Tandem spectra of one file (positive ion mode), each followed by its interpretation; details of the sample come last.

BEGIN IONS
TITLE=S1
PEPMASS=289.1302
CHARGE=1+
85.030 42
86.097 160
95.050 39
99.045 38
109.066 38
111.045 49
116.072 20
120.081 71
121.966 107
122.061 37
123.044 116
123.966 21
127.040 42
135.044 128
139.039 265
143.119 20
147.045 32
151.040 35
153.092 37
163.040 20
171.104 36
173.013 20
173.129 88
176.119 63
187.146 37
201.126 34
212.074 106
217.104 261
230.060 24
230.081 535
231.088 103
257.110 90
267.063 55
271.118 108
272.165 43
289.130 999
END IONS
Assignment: C14H17N4O3+; most likely C14H16N4O3 as [M+H]+. No structure assigned. A better scan would help confirm this. Estimated probability 0.71. Eluted at 36 s.

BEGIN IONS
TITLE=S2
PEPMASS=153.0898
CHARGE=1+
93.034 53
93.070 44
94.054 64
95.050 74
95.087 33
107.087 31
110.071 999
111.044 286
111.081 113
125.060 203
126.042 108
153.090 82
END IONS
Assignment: Peaks explained: 125.060 C7H9O2+, 111.081 C7H11O+, 111.044 C6H7O2+, 95.050 C6H7O+, 93.070 C7H9+, 93.034 C6H5O+. C9H13O2+; most likely C9H12O2 as [M+H]+. No structure assigned. Eluted at 28 s.

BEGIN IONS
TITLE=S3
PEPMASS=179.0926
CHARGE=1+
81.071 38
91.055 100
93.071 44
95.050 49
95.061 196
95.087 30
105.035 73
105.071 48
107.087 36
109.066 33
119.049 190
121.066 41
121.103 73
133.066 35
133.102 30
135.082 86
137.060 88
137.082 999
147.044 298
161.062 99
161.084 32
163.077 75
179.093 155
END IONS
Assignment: Best ion formula, uncertain: C8H11N4O+. A better scan would help confirm this. Estimated probability 0.78. Eluted at 25 s.

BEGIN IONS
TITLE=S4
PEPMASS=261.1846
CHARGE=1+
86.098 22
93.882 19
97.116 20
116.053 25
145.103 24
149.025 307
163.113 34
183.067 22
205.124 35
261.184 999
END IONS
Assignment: Best ion formula, uncertain: C17H25O2+. A better scan would help confirm this. Eluted at 24 s.

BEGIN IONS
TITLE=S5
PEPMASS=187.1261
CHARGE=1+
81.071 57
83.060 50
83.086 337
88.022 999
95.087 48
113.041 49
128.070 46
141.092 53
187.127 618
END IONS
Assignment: Assigned ions: 88.022 C3H6NS+, 83.086 C6H11+. [M+H]+ of C9H18N2S; best candidate, uncertain: 3-cyclohexyl-1,1-dimethylthiourea, CN(C)C(=S)NC1CCCCC1. Estimated probability 0.65. Eluted at 27 s.
Candidates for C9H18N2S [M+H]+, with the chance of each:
- 3-cyclohexyl-1,1-dimethylthiourea, CN(C)C(=S)NC1CCCCC1, p=65%
- something else, p=35%

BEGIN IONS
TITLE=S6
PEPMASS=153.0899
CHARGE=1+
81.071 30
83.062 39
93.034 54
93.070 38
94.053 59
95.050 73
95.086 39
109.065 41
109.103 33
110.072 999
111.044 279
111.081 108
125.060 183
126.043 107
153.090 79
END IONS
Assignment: C9H13O2+; most likely C9H12O2 as [M+H]+. No structure assigned. Eluted at 22 s.

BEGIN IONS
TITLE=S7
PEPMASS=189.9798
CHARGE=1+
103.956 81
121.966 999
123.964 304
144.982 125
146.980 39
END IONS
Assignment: Likely inorganic or metal-containing ion. Estimated probability 0.80. Eluted at 33 s.

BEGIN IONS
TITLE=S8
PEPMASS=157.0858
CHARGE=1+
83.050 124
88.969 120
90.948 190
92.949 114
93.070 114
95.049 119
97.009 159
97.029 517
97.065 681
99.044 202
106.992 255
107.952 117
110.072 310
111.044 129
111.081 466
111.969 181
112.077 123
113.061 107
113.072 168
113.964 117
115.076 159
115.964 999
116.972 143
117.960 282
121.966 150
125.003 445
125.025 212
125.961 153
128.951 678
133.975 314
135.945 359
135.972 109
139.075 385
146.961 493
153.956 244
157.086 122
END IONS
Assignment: C8H13O3+; most likely C8H12O3 as [M+H]+. No structure assigned. Much of the strong signal is not assigned to this ion. Eluted at 32 s.

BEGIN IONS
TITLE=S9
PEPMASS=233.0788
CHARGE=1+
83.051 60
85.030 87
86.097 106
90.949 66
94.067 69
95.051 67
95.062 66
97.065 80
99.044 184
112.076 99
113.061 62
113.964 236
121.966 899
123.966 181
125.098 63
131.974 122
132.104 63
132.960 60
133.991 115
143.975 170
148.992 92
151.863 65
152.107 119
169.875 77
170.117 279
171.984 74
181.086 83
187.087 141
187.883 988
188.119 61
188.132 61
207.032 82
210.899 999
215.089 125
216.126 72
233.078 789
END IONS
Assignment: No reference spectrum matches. Formula: undetermined. Small ions: 112.076 C6H10NO+, 99.044 C5H7O2+, 97.065 C6H9O+, 86.097 C5H12N+. Eluted at 34 s.

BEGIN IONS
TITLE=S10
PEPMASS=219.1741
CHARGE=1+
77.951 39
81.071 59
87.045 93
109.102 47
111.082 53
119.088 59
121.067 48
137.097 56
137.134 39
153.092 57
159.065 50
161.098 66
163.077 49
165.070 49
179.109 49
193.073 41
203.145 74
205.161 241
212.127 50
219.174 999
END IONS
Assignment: Best ion formula, uncertain: C15H23O+. A better scan would help confirm this. Eluted at 30 s.

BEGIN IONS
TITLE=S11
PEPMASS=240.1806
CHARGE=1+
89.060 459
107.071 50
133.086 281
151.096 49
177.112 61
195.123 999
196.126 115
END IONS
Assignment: [M+NH4]+ of C10H22O5, probably 3,6,9,12-Tetraoxatetradecan-1-ol, CCOCCOCCOCCOCCO. Likely class: Organooxygen compounds. Estimated probability 0.73. Eluted at 33 s.
Candidates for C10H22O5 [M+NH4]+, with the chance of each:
- 3,6,9,12-Tetraoxatetradecan-1-ol, CCOCCOCCOCCOCCO, p=73%
- something else, p=27%

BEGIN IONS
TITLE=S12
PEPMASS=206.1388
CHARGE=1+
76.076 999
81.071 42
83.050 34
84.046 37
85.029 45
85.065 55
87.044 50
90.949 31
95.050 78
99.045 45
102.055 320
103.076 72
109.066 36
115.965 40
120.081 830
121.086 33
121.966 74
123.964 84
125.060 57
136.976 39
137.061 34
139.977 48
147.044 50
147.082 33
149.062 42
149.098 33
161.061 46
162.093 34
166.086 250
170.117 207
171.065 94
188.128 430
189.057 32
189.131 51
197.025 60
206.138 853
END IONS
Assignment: Likely Dexpanthenol, CC(C)(CO)C(O)C(=O)NCCCO or a close isomer (C9H19NO4, [M+H]+). Estimated probability 0.77. Eluted at 35 s.
Candidates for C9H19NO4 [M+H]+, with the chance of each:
- Dexpanthenol, CC(C)(CO)C(O)C(=O)NCCCO, p=41%
- 2,2-dihydroxy-N-(3-hydroxypropyl)-3,3-dimethylbutanamide, CC(C)(C)C(O)(O)C(=O)NCCCO, p=6%
- 2,4-dihydroxy-2-(3-hydroxypropylamino)-3,3-dimethylbutanal, CC(C)(CO)C(O)(C=O)NCCCO, p=4%
- something else, p=49%

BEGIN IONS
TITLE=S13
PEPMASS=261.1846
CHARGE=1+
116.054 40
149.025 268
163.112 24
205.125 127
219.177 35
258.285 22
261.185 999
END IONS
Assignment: Best ion formula, uncertain: C17H25O2+. The call may need more than this one scan. Eluted at 29 s.

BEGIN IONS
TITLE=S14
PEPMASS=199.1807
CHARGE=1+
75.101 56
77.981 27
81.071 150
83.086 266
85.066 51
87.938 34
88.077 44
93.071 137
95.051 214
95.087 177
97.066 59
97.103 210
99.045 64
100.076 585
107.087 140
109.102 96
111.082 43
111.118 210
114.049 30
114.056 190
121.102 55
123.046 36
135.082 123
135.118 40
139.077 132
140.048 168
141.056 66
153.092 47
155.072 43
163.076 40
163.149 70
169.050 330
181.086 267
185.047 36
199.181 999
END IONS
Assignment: Best ion formula, uncertain: C11H23N2O+. The call may need more than this one scan. Eluted at 26 s.

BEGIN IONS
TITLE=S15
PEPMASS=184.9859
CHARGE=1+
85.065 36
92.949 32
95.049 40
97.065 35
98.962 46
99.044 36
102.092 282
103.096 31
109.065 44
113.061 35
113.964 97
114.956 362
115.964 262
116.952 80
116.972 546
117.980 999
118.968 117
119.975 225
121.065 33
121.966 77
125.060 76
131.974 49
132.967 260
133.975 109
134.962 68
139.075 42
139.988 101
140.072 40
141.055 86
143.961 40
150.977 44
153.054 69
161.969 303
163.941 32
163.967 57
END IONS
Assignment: Likely inorganic or metal-containing ion. Estimated probability 0.80. Eluted at 34 s.

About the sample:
Listed for the study as a whole: Homo sapiens, environmental samples
MS platform: Orbitrap (Q-Exactive)
Preparation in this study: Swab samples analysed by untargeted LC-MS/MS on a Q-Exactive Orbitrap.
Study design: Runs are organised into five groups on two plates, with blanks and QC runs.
Material: swab
